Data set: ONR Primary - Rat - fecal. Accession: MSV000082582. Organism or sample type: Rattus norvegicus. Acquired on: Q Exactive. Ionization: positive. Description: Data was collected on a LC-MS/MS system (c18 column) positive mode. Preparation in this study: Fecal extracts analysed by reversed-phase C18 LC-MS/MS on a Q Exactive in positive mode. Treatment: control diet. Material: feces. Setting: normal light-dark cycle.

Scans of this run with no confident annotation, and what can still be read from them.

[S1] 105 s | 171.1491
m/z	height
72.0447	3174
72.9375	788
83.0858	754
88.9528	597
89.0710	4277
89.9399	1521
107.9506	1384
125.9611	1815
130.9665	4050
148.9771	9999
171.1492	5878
Best ion formula, uncertain: C9H19N2O+. Much of the strong signal is not assigned to this ion.

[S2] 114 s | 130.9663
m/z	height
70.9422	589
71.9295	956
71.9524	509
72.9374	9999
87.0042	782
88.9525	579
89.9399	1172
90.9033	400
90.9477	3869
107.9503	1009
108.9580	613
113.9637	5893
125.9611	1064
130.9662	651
Likely inorganic or metal-containing ion.

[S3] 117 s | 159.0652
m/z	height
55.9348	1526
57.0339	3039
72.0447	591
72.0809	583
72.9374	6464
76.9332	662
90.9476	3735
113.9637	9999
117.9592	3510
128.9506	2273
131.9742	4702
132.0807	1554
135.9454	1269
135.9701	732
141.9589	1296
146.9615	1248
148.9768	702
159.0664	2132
Best ion formula, uncertain: C7H11O4+. The call may need more than this one scan. Much of the strong signal is not assigned to this ion.

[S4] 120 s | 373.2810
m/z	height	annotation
70.0653	839	C4H8N+
72.0812	559	C4H10N+
84.0809	7856	C5H10N+
86.0965	4475	C5H12N+
101.1072	662	C5H13N2+
129.1023	9999	C6H13N2O+
197.1646	969	C11H21N2O+
271.7213	554
373.2828	2247	C18H37N4O4+ (precursor)
[M+H]+ of C18H36N4O4; a weak lead is Leu-Lys-Leu, CC(C)CC(N)C(=O)NC(CCCCN)C(=O)NC(CC(C)C)C(=O)O or something close to it. Likely class: Polypeptides.

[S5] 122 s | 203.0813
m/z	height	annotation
84.9597	640
86.0965	964
112.1122	964
129.1388	1899
130.0651	700	C9H8N+ (C2H3NO2 lost)
146.1181	568
157.0762	9999	C10H9N2+ (CH2O2 lost)
190.2091	418
203.0818	7074	C11H11N2O2+ (precursor)
C11H11N2O2+; most likely C11H10N2O2 as [M+H]+. No structure assigned.

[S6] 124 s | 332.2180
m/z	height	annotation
72.0811	1846	C4H10N+
74.0603	574	C3H8NO+
86.0967	1061	C5H12N+
101.0710	1802	C4H9N2O+
128.1073	609	C7H14NO+
129.1020	598	C6H13N2O+
173.1285	9999	C8H17N2O2+
187.1435	1293	C9H19N2O2+
201.1234	2568	C9H17N2O3+
C15H30N3O5+; most likely C15H29N3O5 as [M+H]+. No structure assigned. Likely class: Carboxylic acids and derivatives.
Candidates for C15H29N3O5 [M+H]+, with the chance of each: 21% Thr-Val-Leu, CC(C)CC(NC(=O)C(NC(=O)C(N)C(C)O)C(C)C)C(=O)O | 9% Thr-Val-Ile, CCC(C)C(NC(=O)C(NC(=O)C(N)C(C)O)C(C)C)C(=O)O | 70% not listed

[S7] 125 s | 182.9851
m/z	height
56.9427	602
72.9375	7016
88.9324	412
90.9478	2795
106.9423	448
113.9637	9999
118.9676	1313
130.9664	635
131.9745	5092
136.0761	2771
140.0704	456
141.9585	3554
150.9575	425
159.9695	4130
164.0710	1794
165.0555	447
Likely inorganic or metal-containing ion.

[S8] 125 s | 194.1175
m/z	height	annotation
58.0657	1344	C3H8N+
71.9523	355
111.9681	322
135.0441	5205	C8H7O2+ (C3H9N lost)
194.1176	9999	C11H16NO2+ (precursor)
[M]+ of C11H16NO2; a weak lead is (4-carboxyphenyl)methyl-trimethylazanium, C[N+](C)(C)Cc1ccc(C(=O)O)cc1 or something close to it.
Candidates for C11H16NO2 [M]+, with the chance of each: 48% (4-carboxyphenyl)methyl-trimethylazanium, C[N+](C)(C)Cc1ccc(C(=O)O)cc1 | 6% (3-carboxyphenyl)methyl-trimethylazanium, C[N+](C)(C)Cc1cccc(C(=O)O)c1 | 46% not listed

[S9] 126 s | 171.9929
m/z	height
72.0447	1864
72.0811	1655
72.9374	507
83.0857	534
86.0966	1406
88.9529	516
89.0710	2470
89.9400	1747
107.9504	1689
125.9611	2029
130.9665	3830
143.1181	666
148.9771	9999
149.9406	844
Likely inorganic or metal-containing ion.

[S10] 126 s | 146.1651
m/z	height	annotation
72.0811	9999	C4H10N+ from *CCCCN
84.0808	1649
86.0965	2348	C5H12N+ (C2H8N2 lost)
88.9686	555
112.1121	2634
122.0191	509
123.9646	1632
124.0149	1533
128.9508	3095
129.1385	1611	C7H17N2+ (NH3 lost)
146.1652	1133	C7H20N3+ (precursor)
Likely spermidine, NCCCCNCCCN (C7H19N3, [M+H]+).
Candidates for C7H19N3 [M+H]+, with the chance of each: 89% spermidine, NCCCCNCCCN | 11% not listed

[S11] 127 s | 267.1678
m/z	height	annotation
85.0398	7372	C3H5N2O+
110.1468	622
111.9047	742
153.0228	635
154.0842	3618	C6H13NNaO2+
216.8895	740
248.9012	839
267.1689	9999	C12H24N2NaO3+ (precursor)
C12H24N2NaO3+; most likely C12H24N2O3 as [M+Na]+. No structure assigned. Likely class: Carboxylic acids and derivatives. This ion alone may not settle the call.

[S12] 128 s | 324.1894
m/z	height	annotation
60.0455	330
70.0655	711	C4H8N+
84.0810	584	C5H10N+
86.0966	1804	C5H12N+
132.9210	447
150.0530	571	C6H9NNaO2+
181.1917	465
211.1055	5854	C8H16N2NaO3+
268.0728	437
296.1969	879
324.1890	9999	C14H27N3NaO4+ (precursor)
Best ion formula, uncertain: C14H27N3NaO4+. A better scan would help confirm this.

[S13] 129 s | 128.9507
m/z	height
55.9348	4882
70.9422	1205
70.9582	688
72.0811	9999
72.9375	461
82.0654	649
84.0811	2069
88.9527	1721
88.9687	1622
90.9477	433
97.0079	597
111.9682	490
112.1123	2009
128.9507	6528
Formula: undetermined. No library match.

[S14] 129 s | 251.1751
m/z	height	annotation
80.0487	342	C5H6N+
84.9597	367
90.0968	354
95.0829	335
105.0399	369
114.9268	424
120.0808	6493	C8H10N+
133.8440	417
135.0913	3103	C8H11N2+
159.9208	401
163.0868	3476	C9H11N2O+ (C5H12O lost)
181.0980	3281	C9H13N2O2+ (C5H10 lost)
214.9194	540
232.9286	2356
233.9616	423
251.1755	9999	C14H23N2O2+ (precursor)
C14H23N2O2+; most likely C14H22N2O2 as [M+H]+. No structure assigned.

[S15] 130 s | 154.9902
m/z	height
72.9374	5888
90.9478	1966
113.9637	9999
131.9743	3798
Likely inorganic or metal-containing ion.

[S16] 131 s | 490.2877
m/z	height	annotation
63.0283	571
79.8764	564
86.0966	6772	C5H12N+
104.0144	677
123.1624	718
134.0813	2954	C5H12NO3+
145.0974	3444	C6H13N2O2+
157.1340	1633	C8H17N2O+
173.0924	9672	C7H13N2O3+
213.1896	807
244.1294	9999	C10H18N3O4+
272.2546	868
314.7324	854
C21H40N5O8+; most likely C21H39N5O8 as [M+H]+. No structure assigned.

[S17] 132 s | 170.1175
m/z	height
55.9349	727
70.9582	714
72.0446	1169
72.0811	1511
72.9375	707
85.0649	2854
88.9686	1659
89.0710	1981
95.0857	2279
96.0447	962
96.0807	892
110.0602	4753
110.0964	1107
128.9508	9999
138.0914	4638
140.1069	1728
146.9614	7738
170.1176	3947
C9H16NO2+; most likely C9H15NO2 as [M+H]+. No structure assigned.

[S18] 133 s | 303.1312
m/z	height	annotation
70.0654	449	C4H8N+
72.0812	2588	C4H10N+
86.0966	3784	C5H12N+
92.9291	423
132.1016	437	C6H14NO2+
143.1180	2047	C7H15N2O+
157.1337	824	C8H17N2O+
171.1130	1701	C8H15N2O2+
203.1395	485
303.1313	9999	C14H20N2NaO4+ (precursor)
Best ion formula, uncertain: C14H20N2NaO4+. This ion alone may not settle the call.

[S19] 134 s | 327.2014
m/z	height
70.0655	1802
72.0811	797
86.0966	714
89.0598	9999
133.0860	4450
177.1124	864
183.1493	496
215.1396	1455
Small ions: 133.0860 C6H13O3+, 89.0598 C4H9O2+, 86.0966 C5H12N+, 72.0811 C4H10N+, 70.0655 C4H8N+. Formula: undetermined. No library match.

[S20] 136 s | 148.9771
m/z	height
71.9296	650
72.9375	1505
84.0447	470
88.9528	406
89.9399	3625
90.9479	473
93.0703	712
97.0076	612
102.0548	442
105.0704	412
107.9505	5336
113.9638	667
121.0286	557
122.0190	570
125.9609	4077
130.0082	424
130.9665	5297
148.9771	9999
Likely inorganic or metal-containing ion.

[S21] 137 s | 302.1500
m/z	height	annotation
55.0548	430	C4H7+
70.0655	406	C4H8N+
72.0811	9999	C4H10N+
86.0967	3061	C5H12N+
132.1017	1903	C6H14NO2+
143.1179	5507	C7H15N2O+
157.1339	548
171.1127	3635	C8H15N2O2+
203.1389	1883
302.1466	4606	C16H20N3O3+ (precursor)
Best ion formula, uncertain: C16H20N3O3+. This ion alone may not settle the call.

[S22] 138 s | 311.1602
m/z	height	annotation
55.0546	182	C4H7+
59.0779	170
70.0655	261	C4H8N+
72.0813	409	C4H10N+
86.0965	845	C5H12N+
98.9832	199
101.0597	314	C5H9O2+
120.0804	220	C8H10N+
193.0975	1034	C10H13N2O2+
194.1016	205
209.9803	182
211.1086	1335	C10H15N2O3+
259.2050	244
293.1531	216
311.1597	9999	C15H23N2O5+ (precursor)
C15H23N2O5+; most likely C15H22N2O5 as [M+H]+. No structure assigned. A better scan would help confirm this.

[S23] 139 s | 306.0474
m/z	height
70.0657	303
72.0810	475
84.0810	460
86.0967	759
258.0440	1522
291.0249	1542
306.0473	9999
Mass differences fit CH4S to 258.0440. Small ions: 86.0967 C5H12N+, 84.0810 C5H10N+, 72.0810 C4H10N+, 70.0657 C4H8N+. Candidate ion formulas, none certain: C13H18Cl2NOS+ (score 0.18, explains 100%). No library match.

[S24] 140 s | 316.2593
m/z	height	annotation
70.0654	839	C4H8N+
72.0810	1083	C4H10N+
84.0811	480	C5H10N+
86.0966	7187	C5H12N+
98.0965	1794	C6H12N+
116.1071	9999	C6H14NO+
133.1335	7812	C6H17N2O+
156.1386	2761	C9H18NO+
316.2598	4318	C16H34N3O3+ (precursor)
C16H34N3O3+; most likely C16H33N3O3 as [M+H]+. No structure assigned. Likely class: Carboxylic acids and derivatives. A better scan would help confirm this.

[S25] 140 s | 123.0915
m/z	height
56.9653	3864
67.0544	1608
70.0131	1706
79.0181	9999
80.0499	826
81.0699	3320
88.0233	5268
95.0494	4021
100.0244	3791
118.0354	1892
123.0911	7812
Best ion formula, uncertain: C7H11N2+. A better scan would help confirm this.
